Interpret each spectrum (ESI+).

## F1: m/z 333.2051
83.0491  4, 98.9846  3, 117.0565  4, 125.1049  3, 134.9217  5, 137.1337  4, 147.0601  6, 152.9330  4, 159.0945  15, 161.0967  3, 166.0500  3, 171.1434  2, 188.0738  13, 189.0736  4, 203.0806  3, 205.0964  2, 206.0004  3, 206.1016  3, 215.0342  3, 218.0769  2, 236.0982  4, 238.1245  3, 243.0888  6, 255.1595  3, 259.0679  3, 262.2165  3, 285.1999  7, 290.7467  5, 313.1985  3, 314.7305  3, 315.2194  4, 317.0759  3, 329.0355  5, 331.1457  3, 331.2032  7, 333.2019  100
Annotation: Losses from the precursor: HF to 313.1985. Low-mass fragments fit 83.0491 C5H7O+. No formula scored well. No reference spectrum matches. Eluted at 304 s.

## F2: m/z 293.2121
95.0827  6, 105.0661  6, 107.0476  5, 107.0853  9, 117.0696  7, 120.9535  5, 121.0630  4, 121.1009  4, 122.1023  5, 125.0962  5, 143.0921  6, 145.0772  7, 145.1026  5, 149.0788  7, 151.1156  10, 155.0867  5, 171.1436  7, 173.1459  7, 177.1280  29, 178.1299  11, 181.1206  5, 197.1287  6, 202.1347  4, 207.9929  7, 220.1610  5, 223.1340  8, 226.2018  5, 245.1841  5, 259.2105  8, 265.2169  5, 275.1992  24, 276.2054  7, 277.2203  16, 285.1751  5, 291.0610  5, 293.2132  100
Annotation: Losses from the precursor: CO to 265.2169. Low-mass fragments fit 125.0962 C8H13O+, 121.1009 C9H13+, 117.0696 C9H9+, 107.0853 C8H11+. No formula scored well. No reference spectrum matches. Eluted at 297 s.

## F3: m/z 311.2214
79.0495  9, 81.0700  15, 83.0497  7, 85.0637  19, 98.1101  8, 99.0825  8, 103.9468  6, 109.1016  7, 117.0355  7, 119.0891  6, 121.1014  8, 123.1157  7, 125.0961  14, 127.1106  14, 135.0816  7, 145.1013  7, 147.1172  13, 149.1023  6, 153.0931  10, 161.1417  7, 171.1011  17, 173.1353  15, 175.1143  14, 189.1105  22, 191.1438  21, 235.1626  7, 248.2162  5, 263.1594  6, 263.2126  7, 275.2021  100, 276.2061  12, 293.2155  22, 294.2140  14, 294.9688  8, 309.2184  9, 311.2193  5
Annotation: Best ion formula, uncertain: C18H31O4+. Eluted at 301 s.

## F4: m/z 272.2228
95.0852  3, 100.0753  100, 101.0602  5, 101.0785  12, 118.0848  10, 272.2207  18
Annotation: Best ion formula, uncertain: C15H30NO3+. A better scan would help confirm this. Eluted at 304 s.
Peak formulas, by exact mass: m/z 100.0753 C5H10NO+; m/z 101.0602 C5H9O2+; m/z 272.2207 precursor

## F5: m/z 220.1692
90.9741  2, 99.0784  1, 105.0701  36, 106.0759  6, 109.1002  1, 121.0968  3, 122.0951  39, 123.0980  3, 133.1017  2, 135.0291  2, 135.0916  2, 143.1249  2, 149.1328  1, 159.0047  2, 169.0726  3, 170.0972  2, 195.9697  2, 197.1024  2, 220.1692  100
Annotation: Low-mass fragments fit 133.1017 C10H13+, 105.0701 C8H9+. No formula scored well. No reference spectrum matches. Eluted at 293 s.

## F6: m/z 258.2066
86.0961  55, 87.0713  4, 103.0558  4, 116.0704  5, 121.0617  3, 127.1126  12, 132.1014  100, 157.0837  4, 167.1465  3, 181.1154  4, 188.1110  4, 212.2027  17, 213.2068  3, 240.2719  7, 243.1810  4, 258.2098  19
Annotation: Ion C14H28NO3+, likely [M+H]+ of C14H27NO3; structure open. A better scan would help confirm this. Eluted at 304 s.
Peak formulas, by exact mass: m/z 86.0961 C5H12N+; m/z 116.0704 C5H10NO2+; m/z 127.1126 C8H15O+; m/z 132.1014 C6H14NO2+
Ranked candidates for C14H27NO3 [M+H]+: Leu-C8:0, CCCCCCCC(=O)NC(CC(C)C)C(=O)O, p=0.29; something else, p=0.71

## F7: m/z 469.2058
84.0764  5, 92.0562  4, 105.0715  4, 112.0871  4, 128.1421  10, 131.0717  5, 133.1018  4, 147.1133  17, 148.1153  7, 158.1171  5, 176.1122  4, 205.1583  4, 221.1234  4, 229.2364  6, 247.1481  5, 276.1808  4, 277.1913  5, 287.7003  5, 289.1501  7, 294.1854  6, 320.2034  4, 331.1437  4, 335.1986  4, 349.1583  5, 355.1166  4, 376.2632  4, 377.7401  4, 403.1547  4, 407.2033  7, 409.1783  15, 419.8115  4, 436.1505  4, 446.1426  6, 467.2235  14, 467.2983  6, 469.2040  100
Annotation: Best ion formula, uncertain: C21H34NaO10+. A better scan would help confirm this. Eluted at 300 s.

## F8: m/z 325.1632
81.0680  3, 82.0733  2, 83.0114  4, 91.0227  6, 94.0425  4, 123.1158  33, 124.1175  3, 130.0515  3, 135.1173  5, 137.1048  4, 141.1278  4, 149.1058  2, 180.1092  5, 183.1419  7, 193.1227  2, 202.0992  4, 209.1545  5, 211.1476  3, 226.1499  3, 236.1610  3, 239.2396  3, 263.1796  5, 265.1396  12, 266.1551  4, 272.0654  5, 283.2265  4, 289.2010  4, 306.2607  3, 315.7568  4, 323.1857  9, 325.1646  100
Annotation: Low-mass fragments fit 141.1278 C9H17O+, 135.1173 C10H15+. No formula scored well. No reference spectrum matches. Eluted at 307 s.

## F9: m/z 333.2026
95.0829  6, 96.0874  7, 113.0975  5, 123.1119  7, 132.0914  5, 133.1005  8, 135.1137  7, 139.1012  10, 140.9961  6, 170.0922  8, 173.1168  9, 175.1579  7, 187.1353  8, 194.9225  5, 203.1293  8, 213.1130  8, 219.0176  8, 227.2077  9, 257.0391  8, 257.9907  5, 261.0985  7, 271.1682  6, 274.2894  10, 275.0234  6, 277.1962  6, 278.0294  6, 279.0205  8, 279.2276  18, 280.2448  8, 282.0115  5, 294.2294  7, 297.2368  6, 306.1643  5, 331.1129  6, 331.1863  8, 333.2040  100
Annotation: Low-mass fragments fit 170.0922 C7H12N3O2+, 133.1005 C10H13+. No formula scored well. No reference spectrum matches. Eluted at 298 s.

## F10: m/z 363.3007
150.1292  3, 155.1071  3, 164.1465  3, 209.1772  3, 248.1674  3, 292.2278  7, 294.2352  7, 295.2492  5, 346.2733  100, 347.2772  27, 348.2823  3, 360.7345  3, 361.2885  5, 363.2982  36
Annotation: Losses from the precursor: NH3 to 346.2733. Ranked ion formulas (unconfirmed): C22H39N2O2+ 0.94. Top candidate: [M+H]+ of C22H38N2O2. Assuming C22H39N2O2+: fragment formulas: 346.2733 C22H36NO2+, 292.2278 C18H30NO2+. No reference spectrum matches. Eluted at 295 s.

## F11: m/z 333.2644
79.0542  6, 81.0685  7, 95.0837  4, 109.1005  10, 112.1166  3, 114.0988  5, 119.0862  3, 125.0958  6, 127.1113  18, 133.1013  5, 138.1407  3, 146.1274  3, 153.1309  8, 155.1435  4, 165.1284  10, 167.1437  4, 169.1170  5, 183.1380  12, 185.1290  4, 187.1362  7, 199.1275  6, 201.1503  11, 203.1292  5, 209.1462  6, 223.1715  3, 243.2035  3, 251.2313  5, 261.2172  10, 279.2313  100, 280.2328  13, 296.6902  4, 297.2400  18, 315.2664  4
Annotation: Ion formula C18H37O5+; adduct and structure open. A better scan would help confirm this. Eluted at 294 s.
Peak formulas, by exact mass: m/z 79.0542 C6H7+; m/z 109.1005 C8H13+; m/z 125.0958 C8H13O+; m/z 127.1113 C8H15O+; m/z 133.1013 C10H13+; m/z 155.1435 C10H19O+; m/z 167.1437 C11H19O+; m/z 183.1380 C11H19O2+; m/z 279.2313 C18H31O2+ (loss of 3 H2O)
Ranked candidates for C18H36O5 [M+H]+: 9,10,12-trihydroxyoctadecanoic acid, CCCCCCC(O)CC(O)C(O)CCCCCCCC(=O)O, p=0.07; Isophloionolic acid, O=C(O)CCCCCCCC(O)C(O)CCCCCCCCO, p=0.06; 9,10,13-trihydroxystearic acid, CCCCCC(O)CCC(O)C(O)CCCCCCCC(=O)O, p=0.04; something else, p=0.83

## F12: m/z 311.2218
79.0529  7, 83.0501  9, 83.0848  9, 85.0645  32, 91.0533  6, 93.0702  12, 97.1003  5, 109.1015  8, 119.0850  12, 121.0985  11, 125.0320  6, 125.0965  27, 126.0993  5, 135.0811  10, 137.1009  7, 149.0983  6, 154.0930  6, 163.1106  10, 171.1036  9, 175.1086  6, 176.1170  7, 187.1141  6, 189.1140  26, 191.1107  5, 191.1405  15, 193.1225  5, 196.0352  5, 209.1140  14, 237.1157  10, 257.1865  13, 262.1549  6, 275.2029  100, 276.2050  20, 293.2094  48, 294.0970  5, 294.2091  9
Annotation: Ion formula C18H31O4+; adduct and structure open. Another ion of the same compound would help confirm this. Eluted at 300 s.

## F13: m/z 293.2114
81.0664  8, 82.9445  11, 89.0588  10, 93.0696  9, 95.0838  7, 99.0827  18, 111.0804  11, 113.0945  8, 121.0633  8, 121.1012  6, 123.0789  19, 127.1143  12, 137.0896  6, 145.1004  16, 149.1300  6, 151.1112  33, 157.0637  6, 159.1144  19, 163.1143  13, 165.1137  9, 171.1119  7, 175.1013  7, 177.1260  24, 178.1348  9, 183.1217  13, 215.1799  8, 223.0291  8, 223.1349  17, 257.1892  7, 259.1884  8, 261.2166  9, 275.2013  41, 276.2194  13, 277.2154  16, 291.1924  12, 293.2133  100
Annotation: Losses from the precursor: H2O to 275.2013, 2 H2O to 257.1892. Low-mass fragments fit 121.1012 C9H13+, 111.0804 C7H11O+, 93.0696 C7H9+. No formula scored well. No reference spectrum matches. Eluted at 298 s.

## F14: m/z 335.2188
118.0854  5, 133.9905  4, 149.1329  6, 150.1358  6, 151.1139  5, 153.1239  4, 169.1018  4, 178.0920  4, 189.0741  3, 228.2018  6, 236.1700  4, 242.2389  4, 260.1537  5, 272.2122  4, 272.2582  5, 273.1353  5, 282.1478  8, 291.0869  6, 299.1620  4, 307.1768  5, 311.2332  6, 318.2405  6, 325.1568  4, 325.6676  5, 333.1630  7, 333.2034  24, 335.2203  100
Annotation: Best ion formula, uncertain: C18H32NaO4+. A better scan would help confirm this. Eluted at 307 s.

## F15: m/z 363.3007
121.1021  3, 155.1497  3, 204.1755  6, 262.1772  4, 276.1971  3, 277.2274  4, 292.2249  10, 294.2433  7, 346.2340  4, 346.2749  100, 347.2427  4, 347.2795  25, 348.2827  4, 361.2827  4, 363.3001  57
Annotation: Ranked ion formulas (unconfirmed): C22H39N2O2+ 0.90. Top candidate: [M+H]+ of C22H38N2O2. Assuming C22H39N2O2+: peaks explained: 346.2749 C22H36NO2+, 294.2433 C18H32NO2+, 204.1755 C14H22N+. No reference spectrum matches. Eluted at 294 s.

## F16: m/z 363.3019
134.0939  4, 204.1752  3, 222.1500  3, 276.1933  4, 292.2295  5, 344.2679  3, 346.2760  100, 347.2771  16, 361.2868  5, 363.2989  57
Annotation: Best ion formula, uncertain: C22H39N2O2+. A better scan would help confirm this. Eluted at 293 s.

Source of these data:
Source: Homo sapiens
Mass spectrometer: maXis impact HD
Extract: 90% ethanol-water
Material: stool (fecal swab)
Method: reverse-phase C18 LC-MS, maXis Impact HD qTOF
Project: American Gut Phase 1 - Metabolomics
Keywords: human, stool, fecal, metabolome
Repository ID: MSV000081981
